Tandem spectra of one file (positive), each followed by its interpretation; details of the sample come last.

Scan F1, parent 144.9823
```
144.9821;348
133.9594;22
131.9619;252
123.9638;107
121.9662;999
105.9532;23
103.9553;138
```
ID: Reads as inorganic or metal-containing ion. A better scan would help confirm this. Estimated probability 0.70. Retention time: 878 s.

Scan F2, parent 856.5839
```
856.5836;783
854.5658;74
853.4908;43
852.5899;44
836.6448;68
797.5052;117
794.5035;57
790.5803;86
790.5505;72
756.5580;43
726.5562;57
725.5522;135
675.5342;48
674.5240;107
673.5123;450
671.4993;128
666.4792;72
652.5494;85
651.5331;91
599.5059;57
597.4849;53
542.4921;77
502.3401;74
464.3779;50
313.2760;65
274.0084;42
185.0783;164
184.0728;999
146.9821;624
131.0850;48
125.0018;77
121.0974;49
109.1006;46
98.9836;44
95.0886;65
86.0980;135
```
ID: Main product ions: 725.5522 C49H73O4+, 671.4993 C38H72O7P+, 597.4849 C32H70O7P+, 542.4921 C36H64NO2+, 184.0728 C5H15NO4P+, 131.0850 C10H11+. Best ion formula, uncertain: C50H83NO8P+. Class: Glycerophospholipids. Estimated probability 0.74. Retention time: 881 s.

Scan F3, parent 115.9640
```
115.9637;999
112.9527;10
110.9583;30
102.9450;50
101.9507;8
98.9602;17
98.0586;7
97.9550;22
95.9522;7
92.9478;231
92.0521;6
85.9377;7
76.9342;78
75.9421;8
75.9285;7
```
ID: Reads as inorganic or metal-containing ion. Estimated probability 0.80. Retention time: 882 s.

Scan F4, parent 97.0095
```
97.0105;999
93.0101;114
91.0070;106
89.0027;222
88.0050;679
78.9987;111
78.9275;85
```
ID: Mass differences fit H2O to 78.9987. Best ion formula, uncertain: C2H3F2O2+. A better scan would help confirm this. Retention time: 883 s.

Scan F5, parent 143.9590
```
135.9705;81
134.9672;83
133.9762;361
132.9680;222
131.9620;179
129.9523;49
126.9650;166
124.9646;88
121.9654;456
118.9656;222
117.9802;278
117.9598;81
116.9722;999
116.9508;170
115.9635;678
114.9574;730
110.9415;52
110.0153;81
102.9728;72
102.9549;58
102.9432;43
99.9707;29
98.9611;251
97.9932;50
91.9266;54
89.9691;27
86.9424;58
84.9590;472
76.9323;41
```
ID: Reads as inorganic or metal-containing ion. Estimated probability 0.80. Retention time: 886 s.

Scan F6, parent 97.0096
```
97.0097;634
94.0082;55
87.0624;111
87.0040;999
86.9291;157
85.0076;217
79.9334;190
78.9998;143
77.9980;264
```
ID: Mass differences fit H2O to 78.9998. Best ion formula, uncertain: C2H3F2O2+. A better scan would help confirm this. Much of the strong signal is not assigned to this ion. Retention time: 886 s.

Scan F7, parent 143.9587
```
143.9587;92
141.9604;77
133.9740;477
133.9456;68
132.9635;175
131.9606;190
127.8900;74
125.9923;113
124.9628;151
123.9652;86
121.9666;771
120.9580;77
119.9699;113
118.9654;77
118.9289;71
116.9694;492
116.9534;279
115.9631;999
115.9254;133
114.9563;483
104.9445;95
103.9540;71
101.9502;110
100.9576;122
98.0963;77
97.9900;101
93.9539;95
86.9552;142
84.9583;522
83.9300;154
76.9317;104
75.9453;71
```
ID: Reads as inorganic or metal-containing ion. Estimated probability 0.80. Retention time: 887 s.

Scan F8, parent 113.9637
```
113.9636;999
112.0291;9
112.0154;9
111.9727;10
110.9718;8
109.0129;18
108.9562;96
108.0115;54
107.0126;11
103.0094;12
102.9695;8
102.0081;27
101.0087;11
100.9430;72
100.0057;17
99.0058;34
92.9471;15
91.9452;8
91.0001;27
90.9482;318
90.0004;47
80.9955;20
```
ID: Reads as inorganic or metal-containing ion. Estimated probability 0.80. Retention time: 888 s.

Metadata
Organism or sample type: Homo sapiens
Acquired on: maXis 4G
Preparation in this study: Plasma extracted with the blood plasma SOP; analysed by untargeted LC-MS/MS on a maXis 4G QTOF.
Clinical group: healthy
Material: blood plasma
Study: Nobel twin study blood plasma
